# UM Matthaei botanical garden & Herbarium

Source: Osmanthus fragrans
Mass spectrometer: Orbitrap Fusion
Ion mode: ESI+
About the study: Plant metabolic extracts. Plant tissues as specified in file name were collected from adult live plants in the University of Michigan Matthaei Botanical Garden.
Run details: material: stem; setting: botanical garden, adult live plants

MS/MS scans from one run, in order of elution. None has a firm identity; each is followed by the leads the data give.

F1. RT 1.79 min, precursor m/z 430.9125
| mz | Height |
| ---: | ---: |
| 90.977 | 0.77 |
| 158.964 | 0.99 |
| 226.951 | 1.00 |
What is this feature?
Reads as inorganic or metal-containing ion.

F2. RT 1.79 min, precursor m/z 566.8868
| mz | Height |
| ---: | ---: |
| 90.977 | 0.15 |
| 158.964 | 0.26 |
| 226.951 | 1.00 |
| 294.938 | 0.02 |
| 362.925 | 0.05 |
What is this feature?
Reads as inorganic or metal-containing ion.

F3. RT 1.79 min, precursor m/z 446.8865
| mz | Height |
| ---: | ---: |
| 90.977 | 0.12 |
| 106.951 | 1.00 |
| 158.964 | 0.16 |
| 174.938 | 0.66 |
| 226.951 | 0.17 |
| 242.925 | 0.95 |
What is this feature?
Reads as inorganic or metal-containing ion.

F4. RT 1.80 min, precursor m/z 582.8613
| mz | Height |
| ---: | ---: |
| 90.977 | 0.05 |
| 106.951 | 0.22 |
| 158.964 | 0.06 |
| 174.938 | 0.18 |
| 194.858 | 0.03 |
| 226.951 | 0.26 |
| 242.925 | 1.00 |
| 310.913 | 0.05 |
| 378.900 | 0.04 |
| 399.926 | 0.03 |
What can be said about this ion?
Reads as inorganic or metal-containing ion.

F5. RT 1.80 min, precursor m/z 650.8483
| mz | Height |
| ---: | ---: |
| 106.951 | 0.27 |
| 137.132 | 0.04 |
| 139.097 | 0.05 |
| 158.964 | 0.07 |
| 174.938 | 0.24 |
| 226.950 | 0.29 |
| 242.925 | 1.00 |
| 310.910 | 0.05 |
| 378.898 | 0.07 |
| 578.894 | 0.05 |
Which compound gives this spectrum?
Reads as inorganic or metal-containing ion.

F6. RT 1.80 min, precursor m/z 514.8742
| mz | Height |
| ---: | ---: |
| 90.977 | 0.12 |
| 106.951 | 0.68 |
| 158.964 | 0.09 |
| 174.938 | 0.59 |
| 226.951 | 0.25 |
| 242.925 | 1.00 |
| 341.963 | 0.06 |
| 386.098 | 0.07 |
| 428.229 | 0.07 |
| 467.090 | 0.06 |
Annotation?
Reads as inorganic or metal-containing ion.

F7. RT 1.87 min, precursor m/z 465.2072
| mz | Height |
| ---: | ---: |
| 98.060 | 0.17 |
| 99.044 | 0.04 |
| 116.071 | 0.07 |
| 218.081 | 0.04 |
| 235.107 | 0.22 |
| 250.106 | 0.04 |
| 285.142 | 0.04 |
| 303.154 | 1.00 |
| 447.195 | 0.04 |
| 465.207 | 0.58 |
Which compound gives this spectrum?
[M+H]+ of C19H32N2O11; a weak lead is COC1=C(NC(CCC(N)=O)COC2OC(CO)C(O)C(O)C2O)CC(O)(CO)CC1=O or something close to it.
Structure candidates for C19H32N2O11 [M+H]+, most likely first: 0.38 COC1=C(NC(CCC(N)=O)COC2OC(CO)C(O)C(O)C2O)CC(O)(CO)CC1=O; 0.18 COC1=C(NC(CCC(N)=O)COC2C(CO)OC(O)C(O)C2O)CC(O)(CO)CC1=O; 0.03 COC1=C(NC(CO)CCC(N)=O)CC(CO)(OC2C(CO)OC(O)C(O)C2O)CC1=O; 0.41 other
Fragment ions: m/z 465.207 C19H33N2O11+ precursor; m/z 303.154 C13H23N2O6+; m/z 116.071 C5H10NO2+; m/z 98.060 C5H8NO+

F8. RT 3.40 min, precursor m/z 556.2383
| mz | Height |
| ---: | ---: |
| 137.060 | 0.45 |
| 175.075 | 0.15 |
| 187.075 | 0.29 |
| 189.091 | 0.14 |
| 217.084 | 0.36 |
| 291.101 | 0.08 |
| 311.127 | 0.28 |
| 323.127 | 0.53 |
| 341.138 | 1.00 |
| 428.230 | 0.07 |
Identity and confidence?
Ion formula C26H38NO12+; adduct and structure open. A better scan would help confirm this. Much of the strong signal is not assigned to this ion.

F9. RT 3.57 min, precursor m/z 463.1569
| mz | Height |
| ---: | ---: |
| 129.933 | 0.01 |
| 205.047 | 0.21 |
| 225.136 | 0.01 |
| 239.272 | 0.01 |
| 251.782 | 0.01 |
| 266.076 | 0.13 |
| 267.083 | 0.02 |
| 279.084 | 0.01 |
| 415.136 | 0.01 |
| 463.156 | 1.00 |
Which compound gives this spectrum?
[M+Na]+ of C21H28O10; best candidate, uncertain: COc1cc(C(O)C(CO)Oc2c(OC)cc(C(O)C(O)CO)cc2OC)ccc1O.
Structure candidates for C21H28O10 [M+Na]+, most likely first: 0.60 COc1cc(C(O)C(CO)Oc2c(OC)cc(C(O)C(O)CO)cc2OC)ccc1O; 0.40 other
Fragment ions: m/z 463.156 C21H28NaO10+ precursor; m/z 415.136 C20H24NaO8+ loss of CH4O2; m/z 267.083 C11H16NaO6+; m/z 266.076 C11H15NaO6+•; m/z 205.047 C9H10NaO4+

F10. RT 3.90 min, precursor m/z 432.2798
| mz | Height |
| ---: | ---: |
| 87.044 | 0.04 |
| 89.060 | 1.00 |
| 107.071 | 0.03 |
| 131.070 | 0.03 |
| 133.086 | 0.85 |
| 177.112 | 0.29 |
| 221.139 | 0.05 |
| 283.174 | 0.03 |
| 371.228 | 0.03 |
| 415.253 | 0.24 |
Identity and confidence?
Likely Nonaethylene glycol, OCCOCCOCCOCCOCCOCCOCCOCCOCCO (C18H38O10, [M+NH4]+). Class: Organooxygen compounds.
Structure candidates for C18H38O10 [M+NH4]+, most likely first: 0.88 Nonaethylene glycol, OCCOCCOCCOCCOCCOCCOCCOCCOCCO; 0.12 other
Fragment ions: m/z 415.253 C18H39O10+ loss of NH3; m/z 221.139 C10H21O5+ (piece *CCOCCOCCOCCOCCO); m/z 177.112 C8H17O4+ (piece *CCOCCOCCOCCO); m/z 133.086 C6H13O3+ (piece *CCOCCOCCO); m/z 89.060 C4H9O2+ (piece *CCOCCO)

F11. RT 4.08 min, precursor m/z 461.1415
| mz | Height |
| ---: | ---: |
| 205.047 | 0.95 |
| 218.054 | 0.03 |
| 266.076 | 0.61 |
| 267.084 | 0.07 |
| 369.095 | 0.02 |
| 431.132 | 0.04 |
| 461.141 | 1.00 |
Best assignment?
Likely formula C21H26O10 ([M+Na]+, ion C21H26NaO10+).
Structure candidates for C21H26O10 [M+Na]+, most likely first: 0.23 COc1cc(C(=O)C(CO)Oc2c(OC)cc(C(O)C(O)CO)cc2OC)ccc1O (in silico); 0.77 other
Fragment ions: m/z 461.141 C21H26NaO10+ precursor; m/z 431.132 C20H24NaO9+ loss of CH2O; m/z 267.084 C11H16NaO6+; m/z 266.076 C11H15NaO6+•; m/z 205.047 C9H10NaO4+

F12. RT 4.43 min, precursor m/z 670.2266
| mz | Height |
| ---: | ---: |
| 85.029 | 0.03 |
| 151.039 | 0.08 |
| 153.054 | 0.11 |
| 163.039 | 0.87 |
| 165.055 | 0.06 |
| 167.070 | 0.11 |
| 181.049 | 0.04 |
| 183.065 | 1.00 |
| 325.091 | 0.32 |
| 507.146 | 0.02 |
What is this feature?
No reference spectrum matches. Tentative formulas, best first: C30H41NO14P+ (92% of fragment height).

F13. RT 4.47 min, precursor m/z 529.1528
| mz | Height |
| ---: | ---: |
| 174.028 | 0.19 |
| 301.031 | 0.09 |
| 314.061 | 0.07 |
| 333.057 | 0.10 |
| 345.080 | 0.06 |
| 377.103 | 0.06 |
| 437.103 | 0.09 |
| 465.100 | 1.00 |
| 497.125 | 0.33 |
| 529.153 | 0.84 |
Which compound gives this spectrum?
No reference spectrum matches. No formula scored well.

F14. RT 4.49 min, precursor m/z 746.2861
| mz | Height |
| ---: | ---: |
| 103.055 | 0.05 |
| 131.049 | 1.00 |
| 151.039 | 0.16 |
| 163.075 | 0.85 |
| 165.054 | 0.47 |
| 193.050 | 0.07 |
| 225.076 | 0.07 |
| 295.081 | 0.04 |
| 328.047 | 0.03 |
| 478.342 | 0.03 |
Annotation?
[M+NH4]+ of C33H44O18; a weak lead is CC=C1C(OC2OC(CO)C(O)C(O)C2O)OC=C(C(=O)OC)C1CC(=O)OCC1OC(Oc2ccc(C=CCO)cc2OC)C(O)C(O)C1O or something close to it.
Structure candidates for C33H44O18 [M+NH4]+, most likely first: 0.51 CC=C1C(OC2OC(CO)C(O)C(O)C2O)OC=C(C(=O)OC)C1CC(=O)OCC1OC(Oc2ccc(C=CCO)cc2OC)C(O)C(O)C1O; 0.49 other
Fragment ions: m/z 295.081 C14H15O7+; m/z 225.076 C11H13O5+; m/z 193.050 C10H9O4+; m/z 165.054 C9H9O3+; m/z 163.075 C10H11O2+; m/z 151.039 C8H7O3+; m/z 131.049 C9H7O+; m/z 103.055 C8H7+

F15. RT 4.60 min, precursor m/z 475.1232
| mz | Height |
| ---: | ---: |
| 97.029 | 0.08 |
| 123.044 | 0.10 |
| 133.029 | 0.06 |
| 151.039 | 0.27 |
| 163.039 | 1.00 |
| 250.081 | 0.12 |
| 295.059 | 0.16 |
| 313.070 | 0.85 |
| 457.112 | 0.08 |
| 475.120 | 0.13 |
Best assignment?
Tentative composition C23H23O11+.
Fragment ions: m/z 475.120 C23H23O11+ precursor; m/z 457.112 C23H21O10+ loss of H2O; m/z 313.070 C17H13O6+; m/z 295.059 C17H11O5+; m/z 163.039 C9H7O3+; m/z 151.039 C8H7O3+; m/z 133.029 C8H5O2+; m/z 123.044 C7H7O2+; m/z 97.029 C5H5O2+

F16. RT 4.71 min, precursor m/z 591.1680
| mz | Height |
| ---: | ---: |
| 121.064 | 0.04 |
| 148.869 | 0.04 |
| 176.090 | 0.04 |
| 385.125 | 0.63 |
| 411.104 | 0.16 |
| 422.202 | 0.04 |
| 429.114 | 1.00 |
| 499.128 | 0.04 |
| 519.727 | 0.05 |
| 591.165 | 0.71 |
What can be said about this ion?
Likely formula C26H32O14 ([M+Na]+, ion C26H32NaO14+).
Fragment ions: m/z 591.165 C26H32NaO14+ precursor; m/z 429.114 C20H22NaO9+; m/z 411.104 C20H20NaO8+; m/z 385.125 C19H22NaO7+

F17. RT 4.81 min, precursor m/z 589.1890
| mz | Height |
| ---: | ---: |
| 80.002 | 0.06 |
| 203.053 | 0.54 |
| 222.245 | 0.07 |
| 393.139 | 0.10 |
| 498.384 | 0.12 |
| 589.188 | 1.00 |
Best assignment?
Tentative composition C27H34NaO13+.
Fragment ions: m/z 589.188 C27H34NaO13+ precursor; m/z 203.053 C6H12NaO6+

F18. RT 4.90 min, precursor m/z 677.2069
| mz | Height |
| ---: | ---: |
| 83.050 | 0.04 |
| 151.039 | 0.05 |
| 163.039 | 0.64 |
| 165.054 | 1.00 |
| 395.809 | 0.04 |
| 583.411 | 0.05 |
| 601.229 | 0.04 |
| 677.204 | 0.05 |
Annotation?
Tentative composition C32H37O16+.
Fragment ions: m/z 677.204 C32H37O16+ precursor; m/z 165.054 C9H9O3+; m/z 163.039 C9H7O3+; m/z 151.039 C8H7O3+; m/z 83.050 C5H7O+

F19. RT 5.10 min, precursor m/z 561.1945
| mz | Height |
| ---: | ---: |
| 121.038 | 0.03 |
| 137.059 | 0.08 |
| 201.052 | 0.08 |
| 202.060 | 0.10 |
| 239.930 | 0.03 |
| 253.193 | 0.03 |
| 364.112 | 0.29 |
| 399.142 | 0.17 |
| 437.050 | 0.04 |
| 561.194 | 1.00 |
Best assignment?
Likely formula C26H34O12 ([M+Na]+, ion C26H34NaO12+).
Structure candidates for C26H34O12 [M+Na]+, most likely first: 0.17 Citrusin A, COc1cc(C=CCO)ccc1OC(CO)C(O)c1ccc(OC2OC(CO)C(O)C(O)C2O)c(OC)c1; 0.83 other
Fragment ions: m/z 561.194 C26H34NaO12+ precursor; m/z 399.142 C20H24NaO7+; m/z 364.112 C16H21NaO8+•; m/z 202.060 C10H11NaO3+•; m/z 201.052 C10H10NaO3+; m/z 137.059 C8H9O2+

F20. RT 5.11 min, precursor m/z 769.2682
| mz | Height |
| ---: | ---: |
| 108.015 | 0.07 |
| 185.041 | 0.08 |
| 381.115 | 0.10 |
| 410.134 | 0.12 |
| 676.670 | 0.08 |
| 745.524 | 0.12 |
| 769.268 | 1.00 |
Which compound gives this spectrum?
Ion formula C37H46NaO16+; adduct and structure open. A better scan would help confirm this.

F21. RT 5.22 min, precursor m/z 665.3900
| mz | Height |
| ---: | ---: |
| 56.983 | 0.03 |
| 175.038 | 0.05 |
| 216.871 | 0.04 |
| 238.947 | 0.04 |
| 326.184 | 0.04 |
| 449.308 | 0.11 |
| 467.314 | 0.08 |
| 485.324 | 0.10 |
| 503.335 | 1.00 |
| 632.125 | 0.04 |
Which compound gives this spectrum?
Tentative composition C36H57O11+. This ion alone may not settle the call.
Fragment ions: m/z 503.335 C30H47O6+; m/z 485.324 C30H45O5+; m/z 467.314 C30H43O4+; m/z 175.038 C10H7O3+

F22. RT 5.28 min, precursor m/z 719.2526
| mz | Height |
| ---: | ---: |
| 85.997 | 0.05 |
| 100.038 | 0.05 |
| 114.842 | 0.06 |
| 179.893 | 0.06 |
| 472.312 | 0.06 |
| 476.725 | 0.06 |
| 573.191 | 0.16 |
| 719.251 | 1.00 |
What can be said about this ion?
Tentative composition C33H44NaO16+. A better scan would help confirm this.

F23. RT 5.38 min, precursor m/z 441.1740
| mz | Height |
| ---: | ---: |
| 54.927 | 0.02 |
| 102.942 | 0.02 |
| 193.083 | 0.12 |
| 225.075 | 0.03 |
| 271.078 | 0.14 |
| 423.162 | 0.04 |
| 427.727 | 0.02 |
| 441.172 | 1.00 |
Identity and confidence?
Likely formula C19H30O10 ([M+Na]+, ion C19H30NaO10+). A better scan would help confirm this.
Structure candidates for C19H30O10 [M+Na]+, most likely first: 0.14 CC(C)C1=CC(OC2OC(COC(=O)CC(=O)O)C(O)C(O)C2O)C(C)(O)CC1; 0.04 C=CC(C)(O)CCC=C(C)COC1OC(COC(=O)CC(=O)O)C(O)C(O)C1O (in silico); 0.82 other
Fragment ions: m/z 441.172 C19H30NaO10+ precursor; m/z 423.162 C19H28NaO9+ loss of H2O; m/z 271.078 C10H16NaO7+; m/z 225.075 C11H13O5+; m/z 193.083 C9H14NaO3+

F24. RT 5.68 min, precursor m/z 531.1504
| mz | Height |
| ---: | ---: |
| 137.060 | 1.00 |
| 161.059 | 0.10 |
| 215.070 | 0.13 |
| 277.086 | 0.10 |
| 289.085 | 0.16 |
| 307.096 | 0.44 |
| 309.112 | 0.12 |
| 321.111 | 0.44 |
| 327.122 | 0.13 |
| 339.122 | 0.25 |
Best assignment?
Likely formula C26H26O12 ([M+H]+, ion C26H27O12+). A better scan would help confirm this.
Fragment ions: m/z 339.122 C20H19O5+; m/z 327.122 C19H19O5+; m/z 321.111 C20H17O4+; m/z 309.112 C19H17O4+; m/z 307.096 C19H15O4+; m/z 289.085 C19H13O3+; m/z 277.086 C18H13O3+; m/z 215.070 C13H11O3+; m/z 161.059 C10H9O2+; m/z 137.060 C8H9O2+

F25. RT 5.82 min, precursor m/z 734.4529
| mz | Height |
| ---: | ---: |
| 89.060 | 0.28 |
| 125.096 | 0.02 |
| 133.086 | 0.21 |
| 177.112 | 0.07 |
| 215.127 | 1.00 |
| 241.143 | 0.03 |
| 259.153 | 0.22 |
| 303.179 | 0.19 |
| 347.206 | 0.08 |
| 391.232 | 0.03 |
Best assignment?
Likely formula C33H64O16 ([M+NH4]+, ion C33H68NO16+).
Fragment ions: m/z 347.206 C17H31O7+; m/z 303.179 C15H27O6+; m/z 259.153 C13H23O5+; m/z 215.127 C11H19O4+; m/z 177.112 C8H17O4+; m/z 133.086 C6H13O3+; m/z 89.060 C4H9O2+

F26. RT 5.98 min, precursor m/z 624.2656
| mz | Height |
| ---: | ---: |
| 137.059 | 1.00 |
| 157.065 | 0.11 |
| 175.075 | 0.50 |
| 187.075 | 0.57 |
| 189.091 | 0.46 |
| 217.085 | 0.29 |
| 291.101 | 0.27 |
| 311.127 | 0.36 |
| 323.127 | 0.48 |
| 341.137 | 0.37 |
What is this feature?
Likely formula C30H38O13 ([M+NH4]+, ion C30H42NO13+).
Fragment ions: m/z 341.137 C20H21O5+; m/z 323.127 C20H19O4+; m/z 311.127 C19H19O4+; m/z 291.101 C19H15O3+; m/z 217.085 C13H13O3+; m/z 189.091 C12H13O2+; m/z 187.075 C12H11O2+; m/z 175.075 C11H11O2+; m/z 157.065 C11H9O+; m/z 137.059 C8H9O2+

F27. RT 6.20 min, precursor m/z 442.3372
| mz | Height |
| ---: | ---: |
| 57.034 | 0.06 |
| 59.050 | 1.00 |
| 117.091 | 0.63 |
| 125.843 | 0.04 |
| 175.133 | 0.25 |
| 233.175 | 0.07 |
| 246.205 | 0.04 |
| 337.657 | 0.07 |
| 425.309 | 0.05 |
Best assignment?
Likely PPG (7), CC(O)COC(C)COC(C)COC(C)COC(C)COC(C)COC(C)CO (C21H44O8, [M+NH4]+).
Structure candidates for C21H44O8 [M+NH4]+, most likely first: 0.86 PPG (7), CC(O)COC(C)COC(C)COC(C)COC(C)COC(C)COC(C)CO; 0.03 CC(O)COCC(C)OCC(C)OCC(C)OCC(C)OCC(C)OCC(C)O; 0.11 other
Fragment ions: m/z 425.309 C21H45O8+ loss of NH3; m/z 233.175 C12H25O4+; m/z 175.133 C9H19O3+; m/z 117.091 C6H13O2+; m/z 59.050 C3H7O+; m/z 57.034 C3H5O+

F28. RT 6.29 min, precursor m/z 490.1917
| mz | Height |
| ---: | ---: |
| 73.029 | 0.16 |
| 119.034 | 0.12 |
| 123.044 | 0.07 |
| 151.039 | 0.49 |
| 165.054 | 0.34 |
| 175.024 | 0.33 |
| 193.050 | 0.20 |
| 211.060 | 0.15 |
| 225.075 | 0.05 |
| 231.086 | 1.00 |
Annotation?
Tentative composition C21H32NO12+.
Fragment ions: m/z 231.086 C10H15O6+; m/z 225.075 C11H13O5+; m/z 211.060 C10H11O5+; m/z 193.050 C10H9O4+; m/z 175.024 C6H7O6+; m/z 165.054 C9H9O3+; m/z 151.039 C8H7O3+; m/z 123.044 C7H7O2+; m/z 119.034 C4H7O4+; m/z 73.029 C3H5O2+

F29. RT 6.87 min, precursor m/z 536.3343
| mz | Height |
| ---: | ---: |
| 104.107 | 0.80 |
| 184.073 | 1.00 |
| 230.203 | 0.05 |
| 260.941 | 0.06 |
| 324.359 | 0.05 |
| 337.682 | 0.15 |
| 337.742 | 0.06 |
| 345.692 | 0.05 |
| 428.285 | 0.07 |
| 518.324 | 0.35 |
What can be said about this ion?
Tentatively the lipid LPC 18:2;O (C26H50NO8P, [M+H]+).
Fragment ions: m/z 518.324 C26H49NO7P+ loss of H2O; m/z 184.073 C5H15NO4P+; m/z 104.107 C5H14NO+

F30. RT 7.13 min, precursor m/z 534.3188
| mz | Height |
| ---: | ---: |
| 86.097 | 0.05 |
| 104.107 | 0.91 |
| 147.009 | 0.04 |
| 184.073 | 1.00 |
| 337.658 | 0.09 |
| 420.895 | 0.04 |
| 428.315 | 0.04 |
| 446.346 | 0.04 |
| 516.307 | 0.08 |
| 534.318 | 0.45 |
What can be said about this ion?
Probably PC 18:2, C26H48NO8P, as [M+H]+.
Fragment ions: m/z 534.318 C26H49NO8P+ precursor; m/z 516.307 C26H47NO7P+ loss of H2O; m/z 184.073 C5H15NO4P+; m/z 104.107 C5H14NO+; m/z 86.097 C5H12N+
